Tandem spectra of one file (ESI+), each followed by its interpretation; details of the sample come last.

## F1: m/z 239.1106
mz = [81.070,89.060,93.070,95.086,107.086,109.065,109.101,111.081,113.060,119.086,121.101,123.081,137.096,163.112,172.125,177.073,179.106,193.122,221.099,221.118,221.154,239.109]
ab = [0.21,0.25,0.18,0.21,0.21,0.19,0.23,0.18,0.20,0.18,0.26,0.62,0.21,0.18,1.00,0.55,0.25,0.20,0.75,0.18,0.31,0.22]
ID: Ion formula probably C13H19O2S+. This spectrum alone may not be enough to confirm it. (p = 0.81). It comes off at 4.9 min.
Assigned peaks: 81.070 C6H9+ | 93.070 C7H9+ | 95.086 C7H11+ | 107.086 C8H11+ | 109.065 C7H9O+ | 109.101 C8H13+ | 111.081 C7H11O+ | 113.060 C6H9O2+ | 119.086 C9H11+ | 121.101 C9H13+ | 123.081 C8H11O+ | 137.096 C9H13O+ | 163.112 C11H15O+ | 172.125 C13H16+• | 177.073 C11H13S+ | 179.106 C11H15O2+ | 193.122 C12H17O2+ | 221.099 C13H17OS+ | 239.109 C13H19O2S+ (precursor)

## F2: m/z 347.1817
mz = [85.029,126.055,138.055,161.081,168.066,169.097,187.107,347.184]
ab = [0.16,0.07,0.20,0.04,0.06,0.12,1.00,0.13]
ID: Formula candidates: C15H27N2O7+ (score 0.63, explains 97%). Top candidate: [M+H]+ of C15H26N2O7. Under C15H27N2O7+: fragment formulas: 187.107 C8H15N2O3+, 169.097 C8H13N2O2+, 168.066 C8H10NO3+, 161.081 C7H13O4+, 138.055 C7H8NO2+, 126.055 C6H8NO2+, 85.029 C4H5O2+. It comes off at 2.3 min.

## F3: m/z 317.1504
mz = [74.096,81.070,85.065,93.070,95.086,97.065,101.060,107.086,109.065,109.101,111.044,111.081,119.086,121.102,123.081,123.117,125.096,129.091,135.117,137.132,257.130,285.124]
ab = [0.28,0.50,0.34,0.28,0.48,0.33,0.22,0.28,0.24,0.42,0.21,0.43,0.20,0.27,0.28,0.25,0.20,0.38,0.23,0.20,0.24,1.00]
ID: Likely formula C17H20N2O4 ([M+H]+, ion C17H21N2O4+). This scan alone may not settle the call. (p = 0.73). It comes off at 4.6 min.
Assigned peaks: 74.096 C4H12N+ | 81.070 C6H9+ | 85.065 C5H9O+ | 93.070 C7H9+ | 95.086 C7H11+ | 97.065 C6H9O+ | 101.060 C5H9O2+ | 107.086 C8H11+ | 109.065 C7H9O+ | 109.101 C8H13+ | 111.044 C6H7O2+ | 111.081 C7H11O+ | 119.086 C9H11+ | 121.102 C9H13+ | 123.081 C8H11O+ | 123.117 C9H15+ | 125.096 C8H13O+ | 129.091 C7H13O2+ | 135.117 C10H15+ | 137.132 C10H17+ | 285.124 C16H17N2O3+

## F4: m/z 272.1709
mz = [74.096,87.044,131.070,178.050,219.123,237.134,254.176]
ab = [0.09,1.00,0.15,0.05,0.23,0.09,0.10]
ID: Likely formula C10H22O7 ([M+NH4]+, ion C10H26NO7+). (p = 0.79). It comes off at 2.6 min.
Assigned peaks: 87.044 C4H7O2+ | 131.070 C6H11O3+ | 219.123 C10H19O5+ | 237.134 C10H21O6+

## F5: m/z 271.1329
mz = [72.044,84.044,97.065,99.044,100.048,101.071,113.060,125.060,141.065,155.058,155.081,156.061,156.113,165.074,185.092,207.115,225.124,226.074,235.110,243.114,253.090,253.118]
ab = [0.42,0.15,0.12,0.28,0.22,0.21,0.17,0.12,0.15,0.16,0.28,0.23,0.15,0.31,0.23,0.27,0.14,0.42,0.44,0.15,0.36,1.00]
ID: Mass differences fit C2H7N to 226.074. By mass alone: 113.060 C6H9O2+, 101.071 C4H9N2O+, 99.044 C5H7O2+, 97.065 C6H9O+, 84.044 C4H6NO+, 72.044 C3H6NO+. It comes off at 2.9 min.

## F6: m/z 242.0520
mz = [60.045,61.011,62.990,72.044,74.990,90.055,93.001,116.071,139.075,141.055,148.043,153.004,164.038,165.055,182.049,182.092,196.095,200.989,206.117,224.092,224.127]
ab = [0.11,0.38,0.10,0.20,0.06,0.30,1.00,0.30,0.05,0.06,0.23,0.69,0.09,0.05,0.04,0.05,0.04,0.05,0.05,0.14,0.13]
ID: Ion formula probably C7H16NO4S2+. (p = 0.58). It comes off at 3.2 min.
Assigned peaks: 60.045 C2H6NO+ | 61.011 C2H5S+ | 62.990 CH3OS+ | 72.044 C3H6NO+ | 74.990 C2H3OS+ | 90.055 C3H8NO2+ | 93.001 C2H5O2S+ | 116.071 C5H10NO2+ | 141.055 C7H9O3+ | 148.043 C5H10NO2S+ | 153.004 C4H9O2S2+ | 164.038 C5H10NO3S+ | 182.049 C5H12NO4S+

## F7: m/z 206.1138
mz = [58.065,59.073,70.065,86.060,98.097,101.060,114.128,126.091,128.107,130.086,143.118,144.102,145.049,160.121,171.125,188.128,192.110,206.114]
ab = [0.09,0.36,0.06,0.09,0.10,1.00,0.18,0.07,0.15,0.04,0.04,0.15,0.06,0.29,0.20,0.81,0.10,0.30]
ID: Ion formula probably C7H16N3O4+. Another ion of the same compound would help confirm this. It comes off at 1.8 min.

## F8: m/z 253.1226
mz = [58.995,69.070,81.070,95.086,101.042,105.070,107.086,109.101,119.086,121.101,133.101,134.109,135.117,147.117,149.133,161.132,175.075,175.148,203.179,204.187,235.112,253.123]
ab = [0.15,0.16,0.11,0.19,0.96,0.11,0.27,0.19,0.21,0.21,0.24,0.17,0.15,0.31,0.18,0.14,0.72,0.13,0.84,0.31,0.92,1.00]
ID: Likely formula C17H16O2 ([M+H]+, ion C17H17O2+). It comes off at 7.1 min.

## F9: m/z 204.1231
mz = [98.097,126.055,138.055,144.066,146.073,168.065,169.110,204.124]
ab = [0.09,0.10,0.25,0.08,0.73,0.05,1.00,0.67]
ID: Ion formula probably C9H18NO4+. (p = 0.69). It comes off at 2.4 min.
Assigned peaks: 98.097 C6H12N+ | 126.055 C6H8NO2+ | 138.055 C7H8NO2+ | 144.066 C6H10NO3+ | 204.124 C9H18NO4+ (precursor)

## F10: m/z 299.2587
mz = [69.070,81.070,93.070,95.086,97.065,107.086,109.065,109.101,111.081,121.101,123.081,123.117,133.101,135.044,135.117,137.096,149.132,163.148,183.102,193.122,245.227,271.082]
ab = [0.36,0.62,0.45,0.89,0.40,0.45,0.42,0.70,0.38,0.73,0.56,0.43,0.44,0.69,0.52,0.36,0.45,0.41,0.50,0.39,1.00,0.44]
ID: Ion formula probably C18H35O3+. (p = 0.87). It comes off at 4.5 min.
Assigned peaks: 69.070 C5H9+ | 81.070 C6H9+ | 93.070 C7H9+ | 95.086 C7H11+ | 97.065 C6H9O+ | 107.086 C8H11+ | 109.065 C7H9O+ | 109.101 C8H13+ | 111.081 C7H11O+ | 121.101 C9H13+ | 123.081 C8H11O+ | 123.117 C9H15+ | 133.101 C10H13+ | 135.117 C10H15+ | 137.096 C9H13O+ | 149.132 C11H17+ | 163.148 C12H19+ | 245.227 C18H29+

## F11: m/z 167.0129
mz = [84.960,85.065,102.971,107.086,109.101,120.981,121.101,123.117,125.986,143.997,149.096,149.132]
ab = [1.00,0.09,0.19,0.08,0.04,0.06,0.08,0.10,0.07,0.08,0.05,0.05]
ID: Reads as calcium adduct ion (CaC5H7N2O2+). (p = 0.54). It comes off at 5.5 min.

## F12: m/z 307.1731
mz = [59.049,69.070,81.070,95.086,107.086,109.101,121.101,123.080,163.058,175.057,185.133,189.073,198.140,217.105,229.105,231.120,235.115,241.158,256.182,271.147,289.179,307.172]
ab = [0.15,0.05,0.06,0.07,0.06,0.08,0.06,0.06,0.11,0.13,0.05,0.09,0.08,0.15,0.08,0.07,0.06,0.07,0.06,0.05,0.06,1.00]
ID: Formula candidates: C18H27O2S+ (score 0.77, explains 91%). Under C18H27O2S+: fragment formulas: 241.158 C17H21O+, 235.115 C14H19OS+, 231.120 C15H19S+, 229.105 C15H17S+, 217.105 C14H17S+, 189.073 C12H13S+, 185.133 C14H17+, 175.057 C11H11S+, 163.058 C10H11S+, 123.080 C8H11O+, 121.101 C9H13+, 109.101 C8H13+, 107.086 C8H11+, 95.086 C7H11+, 81.070 C6H9+, 69.070 C5H9+, 59.049 C3H7O+. It comes off at 5.7 min.

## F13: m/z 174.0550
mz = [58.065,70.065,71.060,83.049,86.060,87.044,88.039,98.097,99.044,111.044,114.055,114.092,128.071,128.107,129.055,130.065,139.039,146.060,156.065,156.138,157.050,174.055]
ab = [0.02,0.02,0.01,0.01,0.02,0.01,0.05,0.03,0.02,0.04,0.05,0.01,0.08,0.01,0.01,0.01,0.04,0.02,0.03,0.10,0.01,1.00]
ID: Ion formula probably C10H8NO2+. It comes off at 2.2 min.

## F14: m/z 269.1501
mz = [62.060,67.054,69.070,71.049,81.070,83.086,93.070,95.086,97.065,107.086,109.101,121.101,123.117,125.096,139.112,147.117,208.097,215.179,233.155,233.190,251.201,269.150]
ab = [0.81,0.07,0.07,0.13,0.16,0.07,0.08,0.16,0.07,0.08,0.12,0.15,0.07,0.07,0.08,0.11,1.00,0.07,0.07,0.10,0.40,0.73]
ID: By mass alone: 147.117 C11H15+, 123.117 C9H15+, 121.101 C9H13+, 109.101 C8H13+, 107.086 C8H11+, 97.065 C6H9O+, 95.086 C7H11+, 93.070 C7H9+, 83.086 C6H11+, 81.070 C6H9+, 71.049 C4H7O+, 69.070 C5H9+, 67.054 C5H7+, 62.060 C2H8NO+. It comes off at 6.0 min.

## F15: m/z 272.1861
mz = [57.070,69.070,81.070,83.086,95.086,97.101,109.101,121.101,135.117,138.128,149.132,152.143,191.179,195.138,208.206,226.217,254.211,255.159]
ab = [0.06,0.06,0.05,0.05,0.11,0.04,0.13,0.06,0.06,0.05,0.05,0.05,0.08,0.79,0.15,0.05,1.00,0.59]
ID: Likely formula C14H22O4 ([M+NH4]+, ion C14H26NO4+). (p = 0.92). It comes off at 6.0 min.
Assigned peaks: 57.070 C4H9+ | 69.070 C5H9+ | 81.070 C6H9+ | 83.086 C6H11+ | 95.086 C7H11+ | 97.101 C7H13+ | 109.101 C8H13+ | 121.101 C9H13+ | 135.117 C10H15+ | 149.132 C11H17+ | 152.143 C10H18N+ | 195.138 C12H19O2+ | 255.159 C14H23O4+

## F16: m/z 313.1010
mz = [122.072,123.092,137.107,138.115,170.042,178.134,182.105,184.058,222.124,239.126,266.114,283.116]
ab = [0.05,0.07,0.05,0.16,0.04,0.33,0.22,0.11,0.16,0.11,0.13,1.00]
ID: Composition C11H18N2NaO7+; not identified further. This scan alone may not settle the call. Much of the strong signal is not assigned to this ion. It comes off at 2.3 min.

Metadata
Organism listed for the study: Cyanobacteria
MS platform: Q Exactive
Preparation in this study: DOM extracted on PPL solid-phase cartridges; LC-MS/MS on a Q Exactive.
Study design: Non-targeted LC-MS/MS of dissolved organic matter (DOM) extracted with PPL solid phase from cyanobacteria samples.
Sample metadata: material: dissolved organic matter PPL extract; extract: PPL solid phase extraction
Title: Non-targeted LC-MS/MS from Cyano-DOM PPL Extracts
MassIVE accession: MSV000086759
